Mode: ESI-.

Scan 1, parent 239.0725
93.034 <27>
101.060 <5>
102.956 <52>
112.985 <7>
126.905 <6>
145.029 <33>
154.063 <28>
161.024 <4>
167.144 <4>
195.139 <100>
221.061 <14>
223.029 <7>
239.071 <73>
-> Tentative composition C15H11O3-. Some main peaks are unassigned, so the spectrum may be mixed. The spectrum may be mixed. RT = 1.2 min Collision energy 25.

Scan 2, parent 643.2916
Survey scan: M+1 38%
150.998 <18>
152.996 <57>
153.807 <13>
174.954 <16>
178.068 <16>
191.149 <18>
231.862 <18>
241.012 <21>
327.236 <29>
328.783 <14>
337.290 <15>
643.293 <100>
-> A weak lead: LPI 22:6, C31H49O12P, [M-H]-. RT = 1.2 min Collision energy 25.

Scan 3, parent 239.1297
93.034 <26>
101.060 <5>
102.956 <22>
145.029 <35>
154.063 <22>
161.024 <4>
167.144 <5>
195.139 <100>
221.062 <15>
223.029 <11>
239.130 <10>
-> C13H19O4-; most likely C13H20O4 as [M-H]-. No structure assigned. The call may need more than this one scan. (p = 0.70) The spectrum may be mixed. RT = 1.1 min Collision energy 25.
Peak assignments: 154.063 C8H10O3-•; 167.144 C11H19O- (C2O3 lost); 195.139 C12H19O2- (CO2 lost); 239.130 precursor

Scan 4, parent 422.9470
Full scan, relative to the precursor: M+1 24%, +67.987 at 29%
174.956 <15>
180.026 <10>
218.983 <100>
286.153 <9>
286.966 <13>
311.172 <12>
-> Reads as inorganic or metal-containing ion. (p = 0.80). RT = 1.2 min Collision energy 25.

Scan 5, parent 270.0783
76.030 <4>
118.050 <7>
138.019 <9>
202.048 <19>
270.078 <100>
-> Tentative composition C15H12NO4-. This scan alone may not settle the call. RT = 1.1 min Collision energy 25.

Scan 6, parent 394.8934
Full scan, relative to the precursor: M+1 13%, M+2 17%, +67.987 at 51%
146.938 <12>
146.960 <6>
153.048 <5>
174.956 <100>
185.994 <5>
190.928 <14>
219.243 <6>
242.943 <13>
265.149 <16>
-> Reads as inorganic or metal-containing ion. (p = 0.80). RT = 1.2 min Collision energy 25.

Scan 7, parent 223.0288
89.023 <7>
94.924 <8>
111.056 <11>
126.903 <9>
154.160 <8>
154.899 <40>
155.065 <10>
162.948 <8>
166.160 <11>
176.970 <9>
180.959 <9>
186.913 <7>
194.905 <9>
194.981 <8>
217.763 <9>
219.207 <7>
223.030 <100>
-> Reads as inorganic or metal-containing ion. (p = 0.65) The spectrum may be mixed. RT = 1.1 min Collision energy 25.

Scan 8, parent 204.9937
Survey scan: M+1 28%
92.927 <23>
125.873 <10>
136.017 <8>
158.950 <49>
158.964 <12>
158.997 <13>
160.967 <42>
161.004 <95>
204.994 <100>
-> Likely iron adduct ion: FeC7H10O2Na-. (p = 0.71). RT = 1.2 min Collision energy 25.

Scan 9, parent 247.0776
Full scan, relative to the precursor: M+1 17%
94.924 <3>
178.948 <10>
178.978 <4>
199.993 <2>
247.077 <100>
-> Tentative composition C17H11O2-. RT = 1.1 min Collision energy 25.

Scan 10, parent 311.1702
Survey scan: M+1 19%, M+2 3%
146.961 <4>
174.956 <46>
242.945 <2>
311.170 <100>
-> Tentative composition C17H27O3S-. The call may need more than this one scan. RT = 1.2 min Collision energy 25.

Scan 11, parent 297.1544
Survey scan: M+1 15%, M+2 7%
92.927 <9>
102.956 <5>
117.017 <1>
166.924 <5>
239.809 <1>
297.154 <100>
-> Reads as inorganic or metal-containing ion. This scan alone may not settle the call. (p = 0.78). RT = 1.1 min Collision energy 25.

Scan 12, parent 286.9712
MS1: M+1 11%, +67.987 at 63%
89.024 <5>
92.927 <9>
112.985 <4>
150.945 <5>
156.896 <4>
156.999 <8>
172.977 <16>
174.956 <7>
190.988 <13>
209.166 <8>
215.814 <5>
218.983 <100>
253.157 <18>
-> Reads as inorganic or metal-containing ion. (p = 0.80). RT = 1.1 min Collision energy 25.

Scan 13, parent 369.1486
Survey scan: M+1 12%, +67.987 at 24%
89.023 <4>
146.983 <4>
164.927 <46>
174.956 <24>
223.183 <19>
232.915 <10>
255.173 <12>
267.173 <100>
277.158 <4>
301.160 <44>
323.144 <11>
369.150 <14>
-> Tentative composition C15H26N2NaO5S-. This ion alone may not settle the call. (p = 0.79). RT = 1.1 min Collision energy 25.
Peak assignments: 267.173 C14H23N2O3-; 301.160 C14H25N2O3S- (CHNaO2 lost); 369.150 precursor

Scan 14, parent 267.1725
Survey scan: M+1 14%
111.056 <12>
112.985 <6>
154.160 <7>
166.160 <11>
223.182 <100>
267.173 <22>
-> Tentative composition C14H23N2O3-. (p = 0.75). RT = 1.1 min Collision energy 25.
Peak assignments: 154.160 C10H20N-; 166.160 C11H20N-; 223.182 C13H23N2O- (CO2 lost); 267.173 precursor

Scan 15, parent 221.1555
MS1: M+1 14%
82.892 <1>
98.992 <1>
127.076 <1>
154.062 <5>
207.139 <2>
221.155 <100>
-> Tentative composition C14H21O2-. RT = 1.1 min Collision energy 25.

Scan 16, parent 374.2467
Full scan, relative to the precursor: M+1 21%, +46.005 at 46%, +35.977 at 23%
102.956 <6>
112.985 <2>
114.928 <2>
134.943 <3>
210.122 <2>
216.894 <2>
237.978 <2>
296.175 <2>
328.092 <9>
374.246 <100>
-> Tentative composition C21H32N3O3-. This ion alone may not settle the call. RT = 1.1 min Collision energy 25.

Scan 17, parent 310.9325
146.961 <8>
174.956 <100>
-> Reads as inorganic or metal-containing ion. (p = 0.80) The spectrum may be mixed. RT = 1.2 min Collision energy 25.

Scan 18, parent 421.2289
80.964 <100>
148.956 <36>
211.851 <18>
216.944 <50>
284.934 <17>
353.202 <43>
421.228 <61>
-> C20H37O7S-; most likely C20H38O7S as [M-H]-. No structure assigned. The spectrum may be mixed. RT = 1.2 min Collision energy 25.

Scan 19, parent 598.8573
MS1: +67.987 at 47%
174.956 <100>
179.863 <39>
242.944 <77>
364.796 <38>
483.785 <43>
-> Reads as inorganic or metal-containing ion. (p = 0.65). RT = 1.1 min Collision energy 25.

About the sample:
Source: Homo sapiens
MS platform: ABI Sciex 6600 TripleTOF
Study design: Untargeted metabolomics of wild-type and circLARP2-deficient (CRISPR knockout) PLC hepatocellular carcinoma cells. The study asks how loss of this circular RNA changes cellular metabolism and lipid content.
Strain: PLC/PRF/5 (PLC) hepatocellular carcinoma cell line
Material: Cultured cells
Genotype: wild type
Run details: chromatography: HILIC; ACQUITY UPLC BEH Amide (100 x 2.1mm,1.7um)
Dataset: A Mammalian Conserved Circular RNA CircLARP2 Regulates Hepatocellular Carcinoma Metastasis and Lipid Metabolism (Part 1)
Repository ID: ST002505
